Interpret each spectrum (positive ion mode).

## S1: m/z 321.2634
mass=85.1017;height=15 [C6H13+],mass=89.0602;height=100,mass=95.0860;height=4 [C7H11+],mass=107.0707;height=5 [C4H11O3+],mass=107.0859;height=5 [C8H11+],mass=109.1014;height=4,mass=121.1014;height=4 [C9H13+],mass=133.0860;height=30,mass=151.0968;height=5 [C6H15O4+],mass=177.1125;height=4,mass=195.1227;height=13 [C8H19O5+],mass=219.1381;height=9,mass=303.2328;height=4,mass=321.2635;height=5 [C17H37O5+ (precursor)]
What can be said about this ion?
[M+H]+ of C17H36O5; a weak lead is 2-[2-[2-(2-nonoxyethoxy)ethoxy]ethoxy]ethanol, CCCCCCCCCOCCOCCOCCOCCO or something close to it. Class: Organooxygen compounds. Observed at 9.9 min.
Possible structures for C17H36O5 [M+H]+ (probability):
  2-[2-[2-(2-nonoxyethoxy)ethoxy]ethoxy]ethanol, CCCCCCCCCOCCOCCOCCOCCO 0.20
  not listed 0.80

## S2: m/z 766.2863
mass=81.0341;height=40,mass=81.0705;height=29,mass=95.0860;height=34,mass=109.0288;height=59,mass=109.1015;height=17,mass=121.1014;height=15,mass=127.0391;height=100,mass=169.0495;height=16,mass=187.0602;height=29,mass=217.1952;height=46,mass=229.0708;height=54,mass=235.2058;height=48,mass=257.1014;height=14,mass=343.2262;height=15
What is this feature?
By mass alone: 127.0391 C6H7O3+, 121.1014 C9H13+, 109.1015 C8H13+, 109.0288 C6H5O2+, 95.0860 C7H11+, 81.0705 C6H9+, 81.0341 C5H5O+. Observed at 10.1 min.

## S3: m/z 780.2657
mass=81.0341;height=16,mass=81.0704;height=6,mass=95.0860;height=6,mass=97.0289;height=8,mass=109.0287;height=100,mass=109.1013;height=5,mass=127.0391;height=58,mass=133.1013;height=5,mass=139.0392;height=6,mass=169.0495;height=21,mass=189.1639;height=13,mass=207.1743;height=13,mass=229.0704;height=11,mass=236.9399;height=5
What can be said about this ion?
By mass alone: 139.0392 C7H7O3+, 133.1013 C10H13+, 127.0391 C6H7O3+, 109.0287 C6H5O2+, 97.0289 C5H5O2+, 95.0860 C7H11+, 81.0704 C6H9+, 81.0341 C5H5O+. Observed at 10.1 min.

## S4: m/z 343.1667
mass=83.0861;height=39 [C6H11+],mass=95.0859;height=40 [C7H11+],mass=107.0859;height=100 [C8H11+],mass=109.1015;height=45 [C8H13+],mass=135.0806;height=43 [C9H11O+],mass=159.1168;height=41 [C12H15+],mass=165.0912;height=41 [C10H13O2+],mass=187.1118;height=38 [C13H15O+],mass=205.1223;height=77 [C13H17O2+],mass=233.1169;height=42,mass=243.1744;height=53 [C17H23O+ loss of CH5ClO3],mass=271.1691;height=56 [C18H23O2+ loss of H5ClO2],mass=282.2791;height=78,mass=289.1797;height=43 [C18H25O3+ loss of H3ClO]
Identity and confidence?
Ion formula probably C18H28ClO4+. Possibly formed in the source. Observed at 10.1 min.

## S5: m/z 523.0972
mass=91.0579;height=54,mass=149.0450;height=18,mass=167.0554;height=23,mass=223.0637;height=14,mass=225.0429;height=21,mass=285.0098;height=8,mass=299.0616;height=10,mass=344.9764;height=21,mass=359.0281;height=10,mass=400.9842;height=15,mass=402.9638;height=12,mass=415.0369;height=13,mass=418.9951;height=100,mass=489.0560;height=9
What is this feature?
Reads as siloxane background ion. Observed at 10.1 min.

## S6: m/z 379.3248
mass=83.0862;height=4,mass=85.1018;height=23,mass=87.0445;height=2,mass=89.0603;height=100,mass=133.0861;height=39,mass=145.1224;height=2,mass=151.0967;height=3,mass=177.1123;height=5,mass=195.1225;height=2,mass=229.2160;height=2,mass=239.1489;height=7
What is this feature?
By mass alone: 133.0861 C6H13O3+, 89.0603 C4H9O2+, 85.1018 C6H13+. Observed at 10.3 min.

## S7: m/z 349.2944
mass=81.0705;height=4 [C6H9+],mass=83.0861;height=22 [C6H11+],mass=85.1018;height=100 [C6H13+],mass=87.0446;height=8 [C4H7O2+],mass=87.0808;height=4 [C5H11O+],mass=89.0603;height=62,mass=95.0860;height=5 [C7H11+],mass=97.1017;height=9 [C7H13+],mass=99.1173;height=6 [C7H15+],mass=103.0759;height=7 [C5H11O2+],mass=117.0912;height=4 [C6H13O2+],mass=131.1071;height=6 [C7H15O2+],mass=133.0860;height=19,mass=141.1636;height=6 [C10H21+]
What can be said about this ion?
Likely formula C19H40O5 ([M+H]+, ion C19H41O5+). Class: Organooxygen compounds. Observed at 10.3 min.
Possible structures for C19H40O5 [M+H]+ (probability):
  CCCCCCCCCCOCCOCCOCCOCC(C)O (in silico) 0.08
  CCCCCCCCCCOCC(C)OCCOCCOCCO (in silico) 0.03
  CCCCCCCCCCOCCOCCOCCOCCCO (in silico) 0.03
  not listed 0.86

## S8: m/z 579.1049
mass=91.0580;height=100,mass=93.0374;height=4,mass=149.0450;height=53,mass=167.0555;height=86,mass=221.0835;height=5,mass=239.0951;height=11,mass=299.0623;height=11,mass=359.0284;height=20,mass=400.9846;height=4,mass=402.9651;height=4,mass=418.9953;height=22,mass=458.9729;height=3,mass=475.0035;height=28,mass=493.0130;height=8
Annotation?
Reads as siloxane background ion. Observed at 10.4 min.

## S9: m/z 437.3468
mass=83.0861;height=5 [C6H11+],mass=85.1018;height=63 [C6H13+],mass=87.0446;height=7 [C4H7O2+],mass=87.0810;height=6 [C5H11O+],mass=89.0603;height=100 [C4H9O2+],mass=99.1173;height=4 [C7H15+],mass=103.0758;height=4 [C5H11O2+],mass=117.0913;height=3,mass=131.1069;height=6 [C7H15O2+],mass=133.0861;height=21 [C6H13O3+],mass=141.1640;height=3,mass=177.1123;height=5 [C8H17O4+],mass=195.1228;height=3,mass=229.2161;height=4 [C14H29O2+]
Annotation?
[M+H]+ of C23H48O7; a weak lead is CCCCCCCCCCCOCCOCCOCCOCCOCCOCCO or something close to it. Class: Organooxygen compounds. Observed at 10.6 min.

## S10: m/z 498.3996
mass=85.1018;height=60 [C6H13+],mass=87.0447;height=7 [C4H7O2+],mass=87.0810;height=5 [C5H11O+],mass=89.0603;height=100 [C4H9O2+],mass=99.1173;height=5 [C7H15+],mass=103.0758;height=7 [C5H11O2+],mass=131.1068;height=6 [C7H15O2+],mass=133.0861;height=57 [C6H13O3+],mass=177.1122;height=19 [C8H17O4+],mass=229.2163;height=7 [C14H29O2+],mass=239.1488;height=7 [C10H23O6+],mass=243.2317;height=8 [C15H31O2+],mass=283.1751;height=14 [C12H27O7+],mass=481.3740;height=6 [C25H53O8+ loss of NH3]
What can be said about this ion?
[M+NH4]+ of C25H52O8; a weak lead is CCCCCCCCCCCOCCOCCOCCOCCOCCOCCOCCO or something close to it. Observed at 10.6 min.

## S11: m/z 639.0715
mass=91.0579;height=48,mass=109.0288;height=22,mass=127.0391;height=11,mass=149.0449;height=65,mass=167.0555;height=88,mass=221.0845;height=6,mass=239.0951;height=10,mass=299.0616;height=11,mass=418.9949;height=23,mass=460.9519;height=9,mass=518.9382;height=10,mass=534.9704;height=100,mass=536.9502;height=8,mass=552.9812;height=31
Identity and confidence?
By mass alone: 149.0449 C5H9O5+, 127.0391 C6H7O3+, 109.0288 C6H5O2+. Observed at 10.7 min.

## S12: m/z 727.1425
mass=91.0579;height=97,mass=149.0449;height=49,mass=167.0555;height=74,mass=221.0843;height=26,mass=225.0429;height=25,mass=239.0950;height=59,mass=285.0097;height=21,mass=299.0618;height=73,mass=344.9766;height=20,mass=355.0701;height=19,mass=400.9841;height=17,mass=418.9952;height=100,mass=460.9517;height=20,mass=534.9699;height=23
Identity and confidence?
Reads as siloxane background ion. Observed at 11.0 min.

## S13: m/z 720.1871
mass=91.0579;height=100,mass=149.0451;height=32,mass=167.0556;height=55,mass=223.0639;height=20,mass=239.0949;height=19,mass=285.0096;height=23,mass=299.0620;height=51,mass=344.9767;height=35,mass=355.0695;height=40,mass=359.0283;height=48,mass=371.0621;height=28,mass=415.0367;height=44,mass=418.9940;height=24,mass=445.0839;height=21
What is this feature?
Reads as siloxane background ion. Observed at 11.1 min.

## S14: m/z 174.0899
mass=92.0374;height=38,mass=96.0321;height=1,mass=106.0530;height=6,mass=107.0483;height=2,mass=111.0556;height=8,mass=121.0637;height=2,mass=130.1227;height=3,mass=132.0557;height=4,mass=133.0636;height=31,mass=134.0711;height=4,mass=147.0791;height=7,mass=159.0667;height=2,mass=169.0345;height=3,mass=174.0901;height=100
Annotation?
Precursor loses HCN to 147.0791. By mass alone: 134.0711 C7H8N3+, 132.0557 C7H6N3+. Observed at 11.2 min.

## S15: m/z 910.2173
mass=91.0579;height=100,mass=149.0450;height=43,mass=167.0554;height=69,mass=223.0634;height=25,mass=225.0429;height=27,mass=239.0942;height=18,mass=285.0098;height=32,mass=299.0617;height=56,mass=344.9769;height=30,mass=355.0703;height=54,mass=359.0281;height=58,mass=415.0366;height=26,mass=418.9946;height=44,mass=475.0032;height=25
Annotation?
Reads as siloxane background ion. Observed at 11.2 min.

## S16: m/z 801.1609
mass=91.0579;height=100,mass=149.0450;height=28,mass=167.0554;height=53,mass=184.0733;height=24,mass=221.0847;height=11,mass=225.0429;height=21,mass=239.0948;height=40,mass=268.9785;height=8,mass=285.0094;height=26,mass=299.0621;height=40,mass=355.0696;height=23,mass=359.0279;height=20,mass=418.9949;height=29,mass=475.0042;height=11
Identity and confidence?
Reads as siloxane background ion. Observed at 11.2 min.

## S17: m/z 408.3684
mass=83.0862;height=6 [C6H11+],mass=85.1018;height=32 [C6H13+],mass=87.0447;height=6 [C4H7O2+],mass=89.0603;height=100,mass=107.0707;height=6 [C4H11O3+],mass=117.0916;height=5 [C6H13O2+],mass=126.0916;height=15,mass=131.1068;height=5 [C7H15O2+],mass=133.0859;height=25,mass=144.1023;height=8,mass=177.1126;height=5,mass=195.1228;height=22 [C8H19O5+],mass=257.2483;height=6,mass=391.3415;height=19
What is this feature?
[M+NH4]+ of C22H46O5; a weak lead is 2-[2-[2-(2-tetradecoxyethoxy)ethoxy]ethoxy]ethanol, CCCCCCCCCCCCCCOCCOCCOCCOCCO or something close to it. Class: Organooxygen compounds. Observed at 11.3 min.
Possible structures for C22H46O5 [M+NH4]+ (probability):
  2-[2-[2-(2-tetradecoxyethoxy)ethoxy]ethoxy]ethanol, CCCCCCCCCCCCCCOCCOCCOCCOCCO 0.66
  not listed 0.34

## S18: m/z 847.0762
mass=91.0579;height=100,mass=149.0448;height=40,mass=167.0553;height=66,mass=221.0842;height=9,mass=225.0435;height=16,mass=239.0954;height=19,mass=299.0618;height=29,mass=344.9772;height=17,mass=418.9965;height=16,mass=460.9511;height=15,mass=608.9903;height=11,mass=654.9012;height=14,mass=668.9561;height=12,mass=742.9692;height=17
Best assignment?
Reads as siloxane background ion. Observed at 11.3 min.

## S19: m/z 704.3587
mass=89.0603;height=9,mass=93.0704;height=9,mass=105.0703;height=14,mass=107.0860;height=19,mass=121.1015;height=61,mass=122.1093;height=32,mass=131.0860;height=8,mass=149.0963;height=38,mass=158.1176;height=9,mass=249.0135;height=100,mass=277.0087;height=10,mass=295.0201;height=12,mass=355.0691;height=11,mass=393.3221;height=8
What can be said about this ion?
By mass alone: 158.1176 C8H16NO2+, 149.0963 C10H13O+, 131.0860 C10H11+, 121.1015 C9H13+, 107.0860 C8H11+, 105.0703 C8H9+, 93.0704 C7H9+, 89.0603 C4H9O2+. Observed at 11.3 min.

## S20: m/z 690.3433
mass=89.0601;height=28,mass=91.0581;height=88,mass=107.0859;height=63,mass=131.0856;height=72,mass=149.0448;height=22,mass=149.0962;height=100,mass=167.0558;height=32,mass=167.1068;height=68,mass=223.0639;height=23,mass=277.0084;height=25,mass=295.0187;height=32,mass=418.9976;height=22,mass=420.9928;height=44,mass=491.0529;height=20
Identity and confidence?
By mass alone: 149.0962 C10H13O+, 149.0448 C5H9O5+, 131.0856 C10H11+, 107.0859 C8H11+, 89.0601 C4H9O2+. Observed at 11.3 min.

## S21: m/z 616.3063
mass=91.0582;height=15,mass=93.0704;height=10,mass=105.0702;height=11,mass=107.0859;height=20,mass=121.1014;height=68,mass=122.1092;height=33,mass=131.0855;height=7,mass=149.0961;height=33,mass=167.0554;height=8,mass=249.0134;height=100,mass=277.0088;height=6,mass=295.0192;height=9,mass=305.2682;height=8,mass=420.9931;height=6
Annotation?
By mass alone: 149.0961 C10H13O+, 131.0855 C10H11+, 121.1014 C9H13+, 107.0859 C8H11+, 105.0702 C8H9+, 93.0704 C7H9+. Observed at 11.4 min.

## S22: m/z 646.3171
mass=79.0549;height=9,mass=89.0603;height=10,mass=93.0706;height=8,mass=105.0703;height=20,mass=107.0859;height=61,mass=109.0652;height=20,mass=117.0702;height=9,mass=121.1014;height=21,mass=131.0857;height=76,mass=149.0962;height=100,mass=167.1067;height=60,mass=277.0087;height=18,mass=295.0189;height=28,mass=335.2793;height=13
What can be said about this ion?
By mass alone: 149.0962 C10H13O+, 131.0857 C10H11+, 121.1014 C9H13+, 117.0702 C9H9+, 109.0652 C7H9O+, 107.0859 C8H11+, 105.0703 C8H9+, 93.0706 C7H9+, 89.0603 C4H9O2+, 79.0549 C6H7+. Observed at 11.4 min.

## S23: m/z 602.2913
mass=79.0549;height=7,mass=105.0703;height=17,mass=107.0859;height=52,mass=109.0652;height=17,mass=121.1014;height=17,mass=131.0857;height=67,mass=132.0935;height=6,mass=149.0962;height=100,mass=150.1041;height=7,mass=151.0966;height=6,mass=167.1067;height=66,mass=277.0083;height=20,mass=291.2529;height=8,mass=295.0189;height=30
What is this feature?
By mass alone: 149.0962 C10H13O+, 131.0857 C10H11+, 121.1014 C9H13+, 109.0652 C7H9O+, 107.0859 C8H11+, 105.0703 C8H9+, 79.0549 C6H7+. Observed at 11.5 min.

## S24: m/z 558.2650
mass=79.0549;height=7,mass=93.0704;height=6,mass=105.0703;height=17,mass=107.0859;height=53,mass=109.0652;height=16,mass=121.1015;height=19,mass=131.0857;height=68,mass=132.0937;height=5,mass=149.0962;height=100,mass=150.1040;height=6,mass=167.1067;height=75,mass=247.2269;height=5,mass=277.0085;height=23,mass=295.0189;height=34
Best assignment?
By mass alone: 149.0962 C10H13O+, 131.0857 C10H11+, 121.1015 C9H13+, 109.0652 C7H9O+, 107.0859 C8H11+, 105.0703 C8H9+, 93.0704 C7H9+, 79.0549 C6H7+. Observed at 11.5 min.

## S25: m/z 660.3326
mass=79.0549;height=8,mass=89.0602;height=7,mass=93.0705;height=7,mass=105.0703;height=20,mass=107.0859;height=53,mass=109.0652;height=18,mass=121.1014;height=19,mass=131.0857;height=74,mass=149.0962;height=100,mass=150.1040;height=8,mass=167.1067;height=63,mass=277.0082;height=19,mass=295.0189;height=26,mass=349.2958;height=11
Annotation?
By mass alone: 149.0962 C10H13O+, 131.0857 C10H11+, 121.1014 C9H13+, 109.0652 C7H9O+, 107.0859 C8H11+, 105.0703 C8H9+, 93.0705 C7H9+, 89.0602 C4H9O2+, 79.0549 C6H7+. Observed at 11.6 min.

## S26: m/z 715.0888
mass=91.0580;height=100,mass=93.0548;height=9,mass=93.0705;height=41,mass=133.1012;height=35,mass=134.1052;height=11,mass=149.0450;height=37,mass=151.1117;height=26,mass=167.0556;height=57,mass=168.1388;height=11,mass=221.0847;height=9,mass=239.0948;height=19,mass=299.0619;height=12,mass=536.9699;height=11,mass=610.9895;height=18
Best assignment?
By mass alone: 168.1388 C10H18NO+, 149.0450 C5H9O5+, 133.1012 C10H13+, 93.0705 C7H9+, 93.0548 C3H9O3+. Observed at 11.7 min.

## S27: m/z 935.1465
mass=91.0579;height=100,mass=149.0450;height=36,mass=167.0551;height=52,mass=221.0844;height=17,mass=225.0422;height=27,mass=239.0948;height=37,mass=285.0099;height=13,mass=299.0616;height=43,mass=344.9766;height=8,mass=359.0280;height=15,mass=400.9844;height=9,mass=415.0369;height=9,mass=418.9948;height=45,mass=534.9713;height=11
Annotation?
Reads as siloxane background ion. Observed at 11.7 min.

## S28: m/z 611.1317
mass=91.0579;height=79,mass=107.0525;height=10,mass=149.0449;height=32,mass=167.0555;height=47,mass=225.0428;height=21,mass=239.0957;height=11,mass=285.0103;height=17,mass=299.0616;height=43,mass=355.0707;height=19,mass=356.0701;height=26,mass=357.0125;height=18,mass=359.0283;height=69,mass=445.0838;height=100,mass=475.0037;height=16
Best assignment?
Reads as siloxane background ion. Observed at 11.8 min.

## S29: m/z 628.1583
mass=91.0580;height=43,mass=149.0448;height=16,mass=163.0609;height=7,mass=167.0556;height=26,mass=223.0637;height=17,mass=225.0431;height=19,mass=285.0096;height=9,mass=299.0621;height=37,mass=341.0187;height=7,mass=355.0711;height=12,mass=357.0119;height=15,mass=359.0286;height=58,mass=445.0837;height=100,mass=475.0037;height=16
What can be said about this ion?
Reads as siloxane background ion. Observed at 11.8 min.

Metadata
Source given for the study: environmental samples
MS platform: Q Exactive
Preparation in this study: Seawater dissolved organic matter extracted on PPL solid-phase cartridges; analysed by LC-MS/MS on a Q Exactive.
Extract: PPL solid phase extraction
Material: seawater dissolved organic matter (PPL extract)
Setting: coastal survey (SMART)
Project: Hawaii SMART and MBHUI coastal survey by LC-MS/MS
Tags: DOM, Hawaii, Non-targeted LC-MS/MS
MassIVE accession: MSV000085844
